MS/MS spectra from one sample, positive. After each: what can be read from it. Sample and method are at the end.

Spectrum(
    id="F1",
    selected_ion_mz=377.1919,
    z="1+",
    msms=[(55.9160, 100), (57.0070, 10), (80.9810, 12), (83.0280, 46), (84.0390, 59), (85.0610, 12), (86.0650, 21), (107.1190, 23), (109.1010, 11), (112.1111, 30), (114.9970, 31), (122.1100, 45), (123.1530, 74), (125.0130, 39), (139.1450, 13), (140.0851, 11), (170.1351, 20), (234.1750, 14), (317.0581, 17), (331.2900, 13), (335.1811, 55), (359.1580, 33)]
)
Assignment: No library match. No confident formula. Mass differences fit C2H2O to 335.1811. RT = 11.7 min

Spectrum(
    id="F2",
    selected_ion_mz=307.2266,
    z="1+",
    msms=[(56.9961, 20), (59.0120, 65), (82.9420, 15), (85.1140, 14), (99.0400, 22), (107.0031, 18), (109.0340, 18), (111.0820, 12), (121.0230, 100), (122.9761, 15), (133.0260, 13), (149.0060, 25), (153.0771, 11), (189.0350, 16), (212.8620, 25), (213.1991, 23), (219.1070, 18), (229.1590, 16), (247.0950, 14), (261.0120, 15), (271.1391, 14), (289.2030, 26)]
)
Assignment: Tentative composition C19H31O3+. RT = 11.7 min

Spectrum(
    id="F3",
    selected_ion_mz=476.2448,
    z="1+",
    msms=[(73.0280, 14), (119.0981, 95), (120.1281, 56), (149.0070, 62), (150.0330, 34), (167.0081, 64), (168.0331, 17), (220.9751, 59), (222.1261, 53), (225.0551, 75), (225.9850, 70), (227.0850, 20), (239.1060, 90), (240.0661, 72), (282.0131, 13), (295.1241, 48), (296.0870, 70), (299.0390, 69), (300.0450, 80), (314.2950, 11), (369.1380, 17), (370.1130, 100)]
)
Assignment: Reads as siloxane background ion. A better scan would help confirm this. Estimated probability 0.93. RT = 11.7 min

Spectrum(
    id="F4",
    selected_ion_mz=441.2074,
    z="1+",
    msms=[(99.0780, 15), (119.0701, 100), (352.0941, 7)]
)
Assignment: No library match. Tentative formulas, best first: C17H33N2O11+ 0.17. RT = 11.7 min

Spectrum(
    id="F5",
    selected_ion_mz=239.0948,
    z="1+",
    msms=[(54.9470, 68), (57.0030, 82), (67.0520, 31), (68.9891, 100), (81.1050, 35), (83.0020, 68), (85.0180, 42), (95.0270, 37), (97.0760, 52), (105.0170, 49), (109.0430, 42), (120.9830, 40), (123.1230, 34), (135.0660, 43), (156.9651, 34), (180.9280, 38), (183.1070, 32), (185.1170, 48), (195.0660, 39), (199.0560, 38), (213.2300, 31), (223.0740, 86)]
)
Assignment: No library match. No confident formula. RT = 11.7 min

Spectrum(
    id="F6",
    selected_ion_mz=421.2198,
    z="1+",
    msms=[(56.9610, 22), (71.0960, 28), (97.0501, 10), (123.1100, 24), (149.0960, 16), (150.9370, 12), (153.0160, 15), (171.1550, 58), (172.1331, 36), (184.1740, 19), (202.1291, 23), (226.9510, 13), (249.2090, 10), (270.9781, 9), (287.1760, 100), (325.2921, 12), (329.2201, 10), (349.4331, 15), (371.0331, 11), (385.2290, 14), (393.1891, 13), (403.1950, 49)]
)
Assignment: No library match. No confident formula. RT = 11.7 min

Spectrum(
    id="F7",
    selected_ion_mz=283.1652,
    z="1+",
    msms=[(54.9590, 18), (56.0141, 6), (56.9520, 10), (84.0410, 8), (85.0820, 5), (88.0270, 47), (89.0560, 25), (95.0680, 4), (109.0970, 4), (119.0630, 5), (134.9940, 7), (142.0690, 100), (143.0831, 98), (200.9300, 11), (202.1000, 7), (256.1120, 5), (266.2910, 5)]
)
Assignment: Tentative composition C14H23N2O4+. A better scan would help confirm this. Much of the strong signal is not assigned to this ion. RT = 11.7 min

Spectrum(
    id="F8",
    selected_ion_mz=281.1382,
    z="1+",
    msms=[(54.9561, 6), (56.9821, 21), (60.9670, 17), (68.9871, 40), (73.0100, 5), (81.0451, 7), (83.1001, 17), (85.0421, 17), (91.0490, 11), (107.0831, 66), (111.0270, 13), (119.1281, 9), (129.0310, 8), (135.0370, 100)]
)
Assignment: The ion is C15H21O5+. A better scan would help confirm this. Much of the strong signal is not assigned to this ion. RT = 11.7 min

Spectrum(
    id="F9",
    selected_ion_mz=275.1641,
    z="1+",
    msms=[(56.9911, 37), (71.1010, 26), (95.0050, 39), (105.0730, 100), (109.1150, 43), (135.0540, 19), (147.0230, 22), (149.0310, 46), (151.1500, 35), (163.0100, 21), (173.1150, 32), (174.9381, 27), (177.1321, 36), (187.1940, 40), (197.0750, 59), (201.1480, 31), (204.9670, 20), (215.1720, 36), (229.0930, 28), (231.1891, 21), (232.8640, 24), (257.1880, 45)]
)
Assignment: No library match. No confident formula. RT = 11.7 min

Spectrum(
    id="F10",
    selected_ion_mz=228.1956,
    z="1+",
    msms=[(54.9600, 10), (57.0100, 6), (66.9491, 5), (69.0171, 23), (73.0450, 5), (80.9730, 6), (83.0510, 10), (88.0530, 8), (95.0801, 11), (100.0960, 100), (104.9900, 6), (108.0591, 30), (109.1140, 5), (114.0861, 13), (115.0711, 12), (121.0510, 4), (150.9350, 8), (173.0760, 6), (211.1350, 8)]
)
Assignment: Tentative composition C13H26NO2+. Much of the strong signal is not assigned to this ion. RT = 11.7 min

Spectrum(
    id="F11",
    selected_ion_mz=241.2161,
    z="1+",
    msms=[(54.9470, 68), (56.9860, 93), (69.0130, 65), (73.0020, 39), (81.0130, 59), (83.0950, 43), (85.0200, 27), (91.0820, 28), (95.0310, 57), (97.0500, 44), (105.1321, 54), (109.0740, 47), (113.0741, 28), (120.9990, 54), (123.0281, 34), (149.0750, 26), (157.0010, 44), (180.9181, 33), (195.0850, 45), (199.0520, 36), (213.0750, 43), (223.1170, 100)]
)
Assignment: Tentative composition C15H29O2+. Much of the strong signal is not assigned to this ion. RT = 11.7 min

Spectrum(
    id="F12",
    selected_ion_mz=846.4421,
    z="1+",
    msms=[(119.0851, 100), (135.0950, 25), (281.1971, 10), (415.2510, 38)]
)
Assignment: Tentative composition C48H64NO12+. This ion alone may not settle the call. Estimated probability 0.76. RT = 11.7 min.
Peak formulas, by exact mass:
  415.2510: C18H39O10+
  119.0851: C9H11+

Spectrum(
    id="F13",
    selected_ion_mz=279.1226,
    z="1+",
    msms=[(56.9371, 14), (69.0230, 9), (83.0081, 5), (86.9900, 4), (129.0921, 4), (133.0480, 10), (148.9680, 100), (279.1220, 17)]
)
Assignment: The ion is C15H19O5+. A better scan would help confirm this. Much of the strong signal is not assigned to this ion. RT = 11.7 min

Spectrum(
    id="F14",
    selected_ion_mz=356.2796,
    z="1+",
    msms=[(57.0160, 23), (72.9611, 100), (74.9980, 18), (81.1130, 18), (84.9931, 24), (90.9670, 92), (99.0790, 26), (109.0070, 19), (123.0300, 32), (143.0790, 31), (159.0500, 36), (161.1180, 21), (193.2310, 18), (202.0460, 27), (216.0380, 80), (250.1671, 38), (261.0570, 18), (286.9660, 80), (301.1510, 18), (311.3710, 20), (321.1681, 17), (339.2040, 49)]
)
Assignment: Tentative composition C20H38NO4+. Much of the strong signal is not assigned to this ion. RT = 11.7 min

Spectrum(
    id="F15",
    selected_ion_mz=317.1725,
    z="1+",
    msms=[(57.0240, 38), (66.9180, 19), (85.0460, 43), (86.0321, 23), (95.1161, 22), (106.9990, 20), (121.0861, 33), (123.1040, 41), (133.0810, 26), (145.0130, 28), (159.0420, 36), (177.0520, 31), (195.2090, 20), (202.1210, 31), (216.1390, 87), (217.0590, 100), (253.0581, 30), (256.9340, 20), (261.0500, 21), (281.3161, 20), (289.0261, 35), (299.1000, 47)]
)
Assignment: Tentative composition C17H26NaO4+. RT = 11.7 min

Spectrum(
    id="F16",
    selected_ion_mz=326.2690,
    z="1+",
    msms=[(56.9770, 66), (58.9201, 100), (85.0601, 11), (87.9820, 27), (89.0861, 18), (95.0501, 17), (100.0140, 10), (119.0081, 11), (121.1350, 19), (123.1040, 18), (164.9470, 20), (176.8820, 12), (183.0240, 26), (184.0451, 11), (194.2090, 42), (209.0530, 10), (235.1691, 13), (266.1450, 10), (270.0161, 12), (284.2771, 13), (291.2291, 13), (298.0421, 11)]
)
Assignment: Tentative composition C19H36NO3+. A better scan would help confirm this. Much of the strong signal is not assigned to this ion. RT = 11.7 min

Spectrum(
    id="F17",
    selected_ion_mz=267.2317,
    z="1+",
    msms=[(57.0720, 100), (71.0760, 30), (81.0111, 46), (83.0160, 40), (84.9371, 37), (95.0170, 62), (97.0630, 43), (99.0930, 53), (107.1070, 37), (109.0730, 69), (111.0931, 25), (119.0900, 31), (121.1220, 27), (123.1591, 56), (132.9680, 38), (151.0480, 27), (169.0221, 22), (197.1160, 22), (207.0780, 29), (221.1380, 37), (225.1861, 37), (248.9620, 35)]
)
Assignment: Tentative composition C17H31O2+. Much of the strong signal is not assigned to this ion. RT = 11.7 min

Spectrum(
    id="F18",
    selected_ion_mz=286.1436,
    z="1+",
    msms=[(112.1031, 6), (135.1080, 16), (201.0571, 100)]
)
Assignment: The ion is C17H20NO3+. RT = 11.7 min

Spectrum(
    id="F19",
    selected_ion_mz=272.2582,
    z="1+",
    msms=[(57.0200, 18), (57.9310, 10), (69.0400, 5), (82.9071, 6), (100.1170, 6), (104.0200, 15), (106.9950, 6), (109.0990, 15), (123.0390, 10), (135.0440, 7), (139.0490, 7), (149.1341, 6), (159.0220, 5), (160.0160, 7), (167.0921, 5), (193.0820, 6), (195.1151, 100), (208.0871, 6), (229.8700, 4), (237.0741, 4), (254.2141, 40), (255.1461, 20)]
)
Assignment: Tentative composition C16H34NO2+. Much of the strong signal is not assigned to this ion. RT = 11.7 min

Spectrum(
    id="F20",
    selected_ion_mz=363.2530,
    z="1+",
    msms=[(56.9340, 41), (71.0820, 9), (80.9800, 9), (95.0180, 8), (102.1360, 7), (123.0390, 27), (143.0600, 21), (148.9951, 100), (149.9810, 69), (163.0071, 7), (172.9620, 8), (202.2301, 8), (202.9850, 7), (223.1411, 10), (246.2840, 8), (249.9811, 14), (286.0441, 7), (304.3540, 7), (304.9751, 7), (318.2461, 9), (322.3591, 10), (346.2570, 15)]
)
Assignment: Tentative composition C22H35O4+. Much of the strong signal is not assigned to this ion. RT = 11.7 min

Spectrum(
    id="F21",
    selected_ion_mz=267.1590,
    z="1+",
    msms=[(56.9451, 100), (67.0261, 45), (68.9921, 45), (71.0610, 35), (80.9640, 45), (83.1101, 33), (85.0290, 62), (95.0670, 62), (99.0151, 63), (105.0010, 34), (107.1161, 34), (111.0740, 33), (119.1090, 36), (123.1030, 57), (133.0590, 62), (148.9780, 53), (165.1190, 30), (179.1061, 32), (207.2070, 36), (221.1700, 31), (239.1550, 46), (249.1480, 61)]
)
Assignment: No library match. No confident formula. Mass differences fit H2O to 249.1480. RT = 11.7 min

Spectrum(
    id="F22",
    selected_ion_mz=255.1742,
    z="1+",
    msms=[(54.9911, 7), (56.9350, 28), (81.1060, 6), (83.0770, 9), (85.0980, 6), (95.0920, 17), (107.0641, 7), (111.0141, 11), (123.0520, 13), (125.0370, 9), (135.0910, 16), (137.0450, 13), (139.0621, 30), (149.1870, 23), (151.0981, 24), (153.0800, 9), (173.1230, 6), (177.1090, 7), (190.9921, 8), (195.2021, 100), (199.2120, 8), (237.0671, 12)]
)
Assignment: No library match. No confident formula. RT = 11.7 min

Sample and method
Organism: Homo sapiens
Acquired on: Orbitrap Eclipse
Preparation in this study: NIST SRM 1950 plasma lipid extract, capillary nanoLC, nanoelectrospray, Orbitrap Eclipse; data-dependent MS/MS acquired in Orbitrap or linear ion trap.
Method: MS/MS in quadrupole linear ion trap
Material: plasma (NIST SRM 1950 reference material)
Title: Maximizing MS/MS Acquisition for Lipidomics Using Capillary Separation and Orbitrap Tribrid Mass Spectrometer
Keywords: lipidomics, nanoLC, tribrid instrument
Repository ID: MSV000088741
